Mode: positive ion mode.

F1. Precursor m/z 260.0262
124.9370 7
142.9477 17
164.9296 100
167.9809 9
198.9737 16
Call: Reads as inorganic or metal-containing ion. Estimated probability 0.80. tR 0.3 min.

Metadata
Source: Leptospira
Acquired on: maXis
Run details: medium: medium with vitamin B12; strain: V10; method: C18 LC-MS/MS positive mode, maXis
Study: Leptospira-media-test
Accession: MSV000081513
